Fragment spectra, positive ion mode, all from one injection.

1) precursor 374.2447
>50%: 219.1747 [C15H23O+] 156.0769 [C6H10N3O2+] 232.0946
5-20%: 110.0715 [C5H8N3+] 333.0625 81.0701 [C6H9+] 355.2630 220.1779 203.1432 [C14H19O+] 119.0856 [C9H11+] 105.0702 [C8H9+] 107.0855 [C8H11+] 93.0698 [C7H9+] 357.1773
ID: C21H32N3O3+; most likely C21H31N3O3 as [M+H]+. No structure assigned. Likely class: Carboxylic acids and derivatives. A better scan would help confirm this. Estimated probability 0.87. tR 223 s.
Possible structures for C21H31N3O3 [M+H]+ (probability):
- CC(C)(C)c1cc(CNC(Cc2cnc[nH]2)C(=O)O)cc(C(C)(C)C)c1O (in silico): 0.16
- something else: 0.84

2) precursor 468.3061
>50%: 156.0770 [C6H10N3O2+] 344.1734 110.0713 [C5H8N3+]
20-50%: 468.3077 [precursor]
5-20%: 343.1656 285.1596 345.1780 99.0805 [C6H11O+] 81.0700 [C6H9+] 180.1021 [C10H14NO2+]
<5%: 271.2044 97.1013 422.3029 271.1444
ID: C24H42N3O6+; most likely C24H41N3O6 as [M+H]+. No structure assigned. A better scan would help confirm this. Estimated probability 0.76. tR 214 s.

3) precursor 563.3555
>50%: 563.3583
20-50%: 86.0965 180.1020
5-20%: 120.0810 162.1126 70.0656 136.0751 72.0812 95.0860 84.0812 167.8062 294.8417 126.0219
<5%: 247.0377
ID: By mass alone: 162.1126 C7H16NO3+, 120.0810 C8H10N+, 95.0860 C7H11+, 86.0965 C5H12N+, 84.0812 C5H10N+, 72.0812 C4H10N+, 70.0656 C4H8N+. Commonly read as 120.0810 (phenylalanine immonium), 86.0965 (leucine or isoleucine immonium), 84.0812 (lysine or pipecolate immonium), though other structures fit. No confident formula. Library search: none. tR 219 s.

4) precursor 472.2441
>50%: 180.1021 [C10H14NO2+]
20-50%: 303.1700 [C17H23N2O3+] 347.1606 [C18H23N2O5+]
5-20%: 168.0658 [C8H10NO3+] 124.0758 [C7H10NO+]
<5%: 181.1058 472.2435 [precursor] 348.1651 304.1739 166.0861 86.0966
ID: Tentative composition C25H34N3O6+. This ion alone may not settle the call. Estimated probability 0.64. tR 224 s.

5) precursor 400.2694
>50%: 329.2111 [C21H29O3+ (H9NO3 lost)] 347.2222 [C21H31O4+ (2 H2O + NH3 lost)] 253.1952 [C19H25+] 271.2055 [C19H27O+]
20-50%: 254.2026 [C19H26+•] 161.1326 [C12H17+]
5-20%: 159.1171 [C12H15+] 147.1169 [C11H15+] 283.2054 [C20H27O+] 145.1013 [C11H13+] 273.2209 [C19H29O+] 330.2148 255.2094 265.1952 [C20H25+]
ID: [M+NH4]+ of C21H34O6; a weak lead is CC12CCC(O)CC1CCC1C2C(O)CC2(C)C1CCC2(O)C(O)C(=O)O or something close to it. Likely class: Steroids and steroid derivatives. Estimated probability 0.52. tR 212 s.
Possible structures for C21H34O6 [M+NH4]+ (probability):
- CC12CCC(O)CC1CCC1C2C(O)CC2(C)C1CCC2(O)C(O)C(=O)O: 0.25
- something else: 0.75

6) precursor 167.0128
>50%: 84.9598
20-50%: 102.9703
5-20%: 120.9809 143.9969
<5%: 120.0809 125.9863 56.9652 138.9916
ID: Reads as inorganic or metal-containing ion. Estimated probability 0.80. tR 226 s.

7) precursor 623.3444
>50%: 466.2343 [C26H32N3O5+]
20-50%: 467.2402 591.3185 [C33H43N4O6+ (CH4O lost)]
5-20%: 343.1657 [C19H23N2O4+] 468.2495 [C26H34N3O5+] 344.1726 [C19H24N2O4+•] 299.1389 [C17H19N2O3+] 301.1539 [C17H21N2O3+] 394.2135 [C23H28N3O3+] 592.3232 180.1020 [C10H14NO2+]
<5%: 140.0683 438.2052 303.1710
ID: Tentative composition C34H47N4O7+. Estimated probability 0.66. tR 223 s.

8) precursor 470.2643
>50%: 345.1813 [C19H25N2O4+] 470.2654 [precursor]
20-50%: 166.0865 [C9H12NO2+]
5-20%: 126.0914 [C7H12NO+] 180.1019 [C10H14NO2+] 83.0857 [C6H11+] 345.1449 [C18H21N2O5+] 301.1542 [C17H21N2O3+] 346.1855 55.0548 [C4H7+] 178.0863 [C10H12NO2+] 110.0714 [C5H8N3+] 285.1601 [C17H21N2O2+] 156.0770 [C6H10N3O2+]
ID: Tentative composition C26H36N3O5+. Possibly formed in the source. Estimated probability 0.83. tR 216 s.

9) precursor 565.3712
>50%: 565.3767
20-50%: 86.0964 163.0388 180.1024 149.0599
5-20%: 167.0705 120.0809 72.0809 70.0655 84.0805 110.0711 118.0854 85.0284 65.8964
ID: By mass alone: 120.0809 C8H10N+, 110.0711 C5H8N3+, 86.0964 C5H12N+, 85.0284 C4H5O2+, 84.0805 C5H10N+, 72.0809 C4H10N+, 70.0655 C4H8N+. Commonly read as 120.0809 (phenylalanine immonium), 110.0711 (histidine immonium), 86.0964 (leucine or isoleucine immonium), though other structures fit. No confident formula. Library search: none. tR 218 s.

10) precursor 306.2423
>50%: 180.1021 [C10H14NO2+] 306.2422 [precursor]
20-50%: 91.0543 [C7H7+] 181.1057
5-20%: 214.1804 [C12H24NO2+ (C7H8 lost)] 58.0656 [C3H8N+] 138.0916 [C8H12NO+] 126.0914 [C7H12NO+] 83.0856 [C6H11+] 55.0547 [C4H7+]
<5%: 95.0854 105.0699 81.0699 120.0805
ID: C19H32NO2+; most likely C19H32NO2 as [M]+. No structure assigned. A better scan would help confirm this. Estimated probability 0.73. tR 227 s.
Possible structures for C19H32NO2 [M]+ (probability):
- C[N+](C)(CCCCCCCCCC(=O)O)Cc1ccccc1 (in silico): 0.15
- something else: 0.85

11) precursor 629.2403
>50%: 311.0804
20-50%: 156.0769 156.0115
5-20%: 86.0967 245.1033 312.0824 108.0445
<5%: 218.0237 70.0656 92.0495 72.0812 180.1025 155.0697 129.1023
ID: By mass alone: 156.0769 C6H10N3O2+, 108.0445 C6H6NO+, 86.0967 C5H12N+. No confident formula. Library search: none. tR 215 s.

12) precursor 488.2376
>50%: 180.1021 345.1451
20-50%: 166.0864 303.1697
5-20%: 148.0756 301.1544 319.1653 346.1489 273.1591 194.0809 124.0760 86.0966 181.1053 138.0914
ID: By mass alone: 138.0914 C8H12NO+, 124.0760 C7H10NO+, 86.0966 C5H12N+. No confident formula. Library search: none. tR 213 s.

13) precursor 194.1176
>50%: 194.1177 [precursor] 135.0441 [C8H7O2+ (C3H9N lost)]
5-20%: 58.0657 [C3H8N+]
<5%: 107.0489 [C7H7O+ (C4H9NO lost)] 89.0598 170.9733 136.0477 109.9587 111.9685
ID: [M]+ of C11H16NO2; best candidate, uncertain: (4-carboxyphenyl)methyl-trimethylazanium, C[N+](C)(C)Cc1ccc(C(=O)O)cc1. Estimated probability 0.58. tR 223 s.
Possible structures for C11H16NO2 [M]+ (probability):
- (4-carboxyphenyl)methyl-trimethylazanium, C[N+](C)(C)Cc1ccc(C(=O)O)cc1: 0.58
- (3-carboxyphenyl)methyl-trimethylazanium, C[N+](C)(C)Cc1cccc(C(=O)O)c1: 0.06
- something else: 0.36

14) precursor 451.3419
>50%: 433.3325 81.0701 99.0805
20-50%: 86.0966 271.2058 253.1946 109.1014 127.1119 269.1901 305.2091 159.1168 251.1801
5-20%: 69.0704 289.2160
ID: Mass differences fit H2O to 433.3325. By mass alone: 159.1168 C12H15+, 127.1119 C8H15O+, 109.1014 C8H13+, 99.0805 C6H11O+, 86.0966 C5H12N+, 81.0701 C6H9+, 69.0704 C5H9+. Commonly read as 86.0966 (leucine or isoleucine immonium), though other structures fit. Formula candidates: C28H43N4O+ (score 0.48, explains 88%). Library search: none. tR 221 s.

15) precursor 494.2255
>50%: 202.0840 [C10H13NNaO2+] 494.2263 [precursor]
5-20%: 86.0966 [C5H12N+] 206.0816 [C11H12NO3+] 325.1514 [C17H22N2NaO3+] 184.0734 [C10H11NNaO+] 147.0655 [C6H11O4+] 313.1510 369.1425 [C18H22N2NaO5+] 203.0870 126.0220
<5%: 180.1024 [C10H14NO2+] 146.0579 [C7H9NNaO+] 338.1243
ID: Tentative composition C25H33N3NaO6+. This ion alone may not settle the call. Estimated probability 0.72. tR 225 s.

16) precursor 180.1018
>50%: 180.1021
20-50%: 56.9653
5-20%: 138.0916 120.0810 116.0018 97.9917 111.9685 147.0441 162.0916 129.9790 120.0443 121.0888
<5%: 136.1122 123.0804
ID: Composition C10H14NO2+; not identified further. tR 225 s.

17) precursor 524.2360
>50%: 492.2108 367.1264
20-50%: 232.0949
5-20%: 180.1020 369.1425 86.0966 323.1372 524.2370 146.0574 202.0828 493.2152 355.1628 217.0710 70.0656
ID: Mass differences fit CH4O to 492.2108. By mass alone: 86.0966 C5H12N+, 70.0656 C4H8N+. No confident formula. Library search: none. tR 225 s.

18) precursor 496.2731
>50%: 206.0816 [C11H12NO3+] 126.0220 [C2H8NO3S+]
20-50%: 162.0916 [C10H12NO+] 86.0965 [C5H12N+] 180.1018 [C10H14NO2+] 207.0850
5-20%: 70.0655 [C4H8N+] 120.0811 [C8H10N+] 353.2481 [C24H33O2+] 208.0637 [C7H14NO4S+] 335.2366 [C24H31O+] 107.0855 [C8H11+] 81.0705 [C6H9+] 95.0856 [C7H11+]
ID: Tentative composition C26H42NO6S+. Likely class: Steroids and steroid derivatives. A better scan would help confirm this. Estimated probability 0.89. tR 216 s.

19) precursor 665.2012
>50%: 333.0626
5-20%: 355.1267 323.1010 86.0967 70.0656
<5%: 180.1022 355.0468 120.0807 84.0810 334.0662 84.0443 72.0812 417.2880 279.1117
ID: By mass alone: 86.0967 C5H12N+, 70.0656 C4H8N+. Formula candidates: C24H38N2NaO18+ (score 0.15, explains 85%). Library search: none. tR 216 s.

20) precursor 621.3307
>50%: 373.1762 [C20H25N2O5+]
20-50%: 464.2186 [C26H30N3O5+] 465.2253 [C26H31N3O5+•]
5-20%: 374.1794 348.2081 [C22H26N3O+] 589.3031 [C33H41N4O6+ (CH4O lost)] 496.2453 [C27H34N3O6+] 497.2516 346.1923 [C22H24N3O+] 299.1385 [C17H19N2O3+] 86.0966 [C5H12N+] 466.2323 [C26H32N3O5+] 421.2373 [C27H33O4+] 357.1445 [C19H21N2O5+]
ID: Tentative composition C34H45N4O7+. Estimated probability 0.74. tR 226 s.

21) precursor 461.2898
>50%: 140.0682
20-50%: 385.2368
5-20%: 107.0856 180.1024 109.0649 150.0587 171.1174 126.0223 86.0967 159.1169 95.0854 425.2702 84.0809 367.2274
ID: Mass differences fit 2 H2O to 425.2702. By mass alone: 171.1174 C13H15+, 159.1169 C12H15+, 109.0649 C7H9O+, 107.0856 C8H11+, 95.0854 C7H11+, 86.0967 C5H12N+, 84.0809 C5H10N+. No confident formula. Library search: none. tR 219 s.

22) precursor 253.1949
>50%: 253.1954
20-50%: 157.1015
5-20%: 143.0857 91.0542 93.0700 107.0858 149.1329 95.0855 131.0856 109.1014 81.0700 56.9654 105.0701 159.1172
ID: By mass alone: 159.1172 C12H15+, 157.1015 C12H13+, 149.1329 C11H17+, 143.0857 C11H11+, 131.0856 C10H11+, 109.1014 C8H13+, 107.0858 C8H11+, 105.0701 C8H9+, 95.0855 C7H11+, 93.0700 C7H9+, 91.0542 C7H7+, 81.0700 C6H9+. Commonly read as 91.0542 (benzyl or tropylium), though other structures fit. No confident formula. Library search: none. tR 217 s.

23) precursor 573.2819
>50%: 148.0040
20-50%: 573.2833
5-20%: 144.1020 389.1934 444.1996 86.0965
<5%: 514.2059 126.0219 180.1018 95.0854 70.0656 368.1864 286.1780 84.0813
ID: By mass alone: 144.1020 C7H14NO2+, 86.0965 C5H12N+. No confident formula. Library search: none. tR 219 s.

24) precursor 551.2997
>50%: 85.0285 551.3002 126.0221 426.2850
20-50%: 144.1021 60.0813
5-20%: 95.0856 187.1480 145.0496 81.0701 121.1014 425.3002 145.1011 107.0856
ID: By mass alone: 145.1011 C11H13+, 144.1021 C7H14NO2+, 121.1014 C9H13+, 107.0856 C8H11+, 95.0856 C7H11+, 85.0285 C4H5O2+, 81.0701 C6H9+, 60.0813 C3H10N+. Commonly read as 85.0285 (the acylcarnitine marker), though other structures fit. Formula candidates: C25H47N2O9S+ (score 0.09, explains 100%). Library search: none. tR 219 s.

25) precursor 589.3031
>50%: 297.1591 [C18H21N2O2+] 421.2365 589.3039 [precursor]
20-50%: 271.1443 [C16H19N2O2+] 465.2261 406.2134 [C24H28N3O3+] 420.2268 [C25H30N3O3+]
5-20%: 298.1649 464.2184 [C26H30N3O5+] 86.0967 [C5H12N+] 180.1019 [C10H14NO2+] 70.0656 [C4H8N+] 281.1283 [C17H17N2O2+] 84.0810 [C5H10N+]
ID: C33H41N4O6+; most likely C33H40N4O6 as [M+H]+. No structure assigned. Likely class: Tetrapyrroles and derivatives. Estimated probability 0.72. tR 219 s.
Possible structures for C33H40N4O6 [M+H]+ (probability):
- C=CC1=C(C)C(CC2=NC(=Cc3[nH]c(CC4NC(=O)C(C)=C4CC)c(C)c3CCC(=O)O)C(CCC(=O)O)=C2C)NC1=O: 0.15
- something else: 0.85

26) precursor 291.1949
>50%: 147.0806 [C10H11O+] 291.1951 [precursor]
20-50%: 166.0866 69.0703 [C5H9+] 161.0961 [C11H13O+] 231.1743 [C16H23O+ (C2H4O2 lost)] 135.0807 [C9H11O+] 207.1014 [C12H15O3+ (C6H12 lost)]
5-20%: 91.0542 [C7H7+] 119.0857 [C9H11+] 105.0701 [C8H9+] 71.0495 [C4H7O+] 93.0700 [C7H9+] 131.0860 [C10H11+]
ID: Tentative composition C18H27O3+. Estimated probability 0.77. tR 214 s.

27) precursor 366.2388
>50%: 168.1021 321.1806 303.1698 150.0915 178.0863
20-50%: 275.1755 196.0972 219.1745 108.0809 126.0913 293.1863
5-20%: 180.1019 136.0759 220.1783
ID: Mass differences fit C2H7N to 321.1806, C3H9NO2 to 275.1755. Formula candidates: C19H32N3O4+ (score 0.59, explains 94%). Top candidate: [M+H]+ of C19H31N3O4. If C19H32N3O4+: fragments: 321.1806 C17H25N2O4+, 303.1698 C17H23N2O3+, 293.1863 C16H25N2O3+, 275.1755 C16H23N2O2+, 219.1745 C15H23O+, 196.0972 C10H14NO3+, 180.1019 C10H14NO2+, 178.0863 C10H12NO2+, 168.1021 C9H14NO2+, 150.0915 C9H12NO+, 136.0759 C8H10NO+, 126.0913 C7H12NO+, 108.0809 C7H10N+. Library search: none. tR 217 s.

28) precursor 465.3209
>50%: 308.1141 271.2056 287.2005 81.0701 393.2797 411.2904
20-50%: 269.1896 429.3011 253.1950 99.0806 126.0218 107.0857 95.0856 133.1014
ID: Mass differences fit 2 H2O to 429.3011, 3 H2O to 411.2904. By mass alone: 133.1014 C10H13+, 107.0857 C8H11+, 99.0806 C6H11O+, 95.0856 C7H11+, 81.0701 C6H9+. No confident formula. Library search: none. tR 227 s.

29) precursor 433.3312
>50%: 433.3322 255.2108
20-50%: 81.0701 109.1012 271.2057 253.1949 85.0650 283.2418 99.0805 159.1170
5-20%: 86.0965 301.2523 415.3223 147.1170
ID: Mass differences fit H2O to 415.3223. By mass alone: 159.1170 C12H15+, 147.1170 C11H15+, 109.1012 C8H13+, 99.0805 C6H11O+, 86.0965 C5H12N+, 85.0650 C5H9O+, 81.0701 C6H9+. Commonly read as 86.0965 (leucine or isoleucine immonium), though other structures fit. No confident formula. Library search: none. tR 223 s.
